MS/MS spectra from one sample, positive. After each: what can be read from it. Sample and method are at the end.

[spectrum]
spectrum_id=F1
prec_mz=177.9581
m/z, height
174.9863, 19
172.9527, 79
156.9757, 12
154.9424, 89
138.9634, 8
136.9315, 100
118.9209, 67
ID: Likely inorganic or metal-containing ion. (p = 0.80). Eluted at 0.3 min.

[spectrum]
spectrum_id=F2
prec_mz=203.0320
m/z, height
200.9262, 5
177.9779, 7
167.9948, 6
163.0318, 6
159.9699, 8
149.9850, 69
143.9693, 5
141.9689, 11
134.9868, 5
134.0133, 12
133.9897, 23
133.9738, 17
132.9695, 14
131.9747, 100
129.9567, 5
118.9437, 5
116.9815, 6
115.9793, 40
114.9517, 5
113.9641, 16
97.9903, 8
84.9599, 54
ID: Likely inorganic or metal-containing ion. (p = 0.80). Eluted at 12.4 min.

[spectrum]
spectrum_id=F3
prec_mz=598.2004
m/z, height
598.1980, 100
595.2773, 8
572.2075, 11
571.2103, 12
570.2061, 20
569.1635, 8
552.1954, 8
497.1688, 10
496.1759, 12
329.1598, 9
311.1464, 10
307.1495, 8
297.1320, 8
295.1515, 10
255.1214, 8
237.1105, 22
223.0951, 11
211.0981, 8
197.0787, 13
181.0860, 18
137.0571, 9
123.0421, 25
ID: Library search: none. No formula scored well. Precursor loses CO to 570.2061, CH2O2 to 552.1954. Eluted at 8.7 min.

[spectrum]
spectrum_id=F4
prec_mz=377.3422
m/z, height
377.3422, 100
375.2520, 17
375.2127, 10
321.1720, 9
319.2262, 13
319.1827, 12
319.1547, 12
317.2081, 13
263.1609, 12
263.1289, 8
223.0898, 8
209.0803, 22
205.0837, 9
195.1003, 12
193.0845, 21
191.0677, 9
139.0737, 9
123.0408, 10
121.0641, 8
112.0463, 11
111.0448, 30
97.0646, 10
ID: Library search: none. No formula scored well. Eluted at 9.4 min.

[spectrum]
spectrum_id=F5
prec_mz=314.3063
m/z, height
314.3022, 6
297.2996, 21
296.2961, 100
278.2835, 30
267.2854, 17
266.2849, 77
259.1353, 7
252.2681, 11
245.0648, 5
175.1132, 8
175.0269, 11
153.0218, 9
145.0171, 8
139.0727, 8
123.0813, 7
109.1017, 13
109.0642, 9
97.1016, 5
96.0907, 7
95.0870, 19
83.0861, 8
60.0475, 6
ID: Probably SPB 19:1;O2, C19H39NO2, as [M+H]+. (p = 0.79). Eluted at 6.3 min.
Assigned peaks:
- 83.0861 = C6H11+
- 97.1016 = C7H13+
- 109.0642 = C7H9O+
- 109.1017 = C8H13+
- 123.0813 = C8H11O+
- 252.2681 = C17H34N+
- 266.2849 = C18H36N+
- 278.2835 = C19H36N+
- 296.2961 = C19H38NO+
- 314.3022 = C19H40NO2+ (precursor)

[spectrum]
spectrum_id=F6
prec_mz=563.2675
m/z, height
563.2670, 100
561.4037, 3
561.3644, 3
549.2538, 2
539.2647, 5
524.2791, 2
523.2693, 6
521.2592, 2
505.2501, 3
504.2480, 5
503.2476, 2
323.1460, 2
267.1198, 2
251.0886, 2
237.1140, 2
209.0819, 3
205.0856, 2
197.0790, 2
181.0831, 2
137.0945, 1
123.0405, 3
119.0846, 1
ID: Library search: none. No formula scored well. Precursor loses C2H2O to 521.2592, C2H4O2 to 503.2476. Eluted at 7.8 min.

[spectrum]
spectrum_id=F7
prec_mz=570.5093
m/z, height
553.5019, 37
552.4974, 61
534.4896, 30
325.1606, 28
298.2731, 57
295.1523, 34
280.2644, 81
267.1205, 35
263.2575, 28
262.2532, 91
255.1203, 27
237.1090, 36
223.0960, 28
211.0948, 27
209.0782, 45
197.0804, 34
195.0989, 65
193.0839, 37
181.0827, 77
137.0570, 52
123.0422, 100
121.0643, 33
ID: Ion formula C34H68NO5+; adduct and structure open. Eluted at 9.7 min.

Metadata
Sample origin: Ceratotherium simum simum
MS platform: maXis
Preparation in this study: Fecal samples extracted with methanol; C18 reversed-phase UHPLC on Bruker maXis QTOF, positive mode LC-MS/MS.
Extract: methanol
Material: feces
Method: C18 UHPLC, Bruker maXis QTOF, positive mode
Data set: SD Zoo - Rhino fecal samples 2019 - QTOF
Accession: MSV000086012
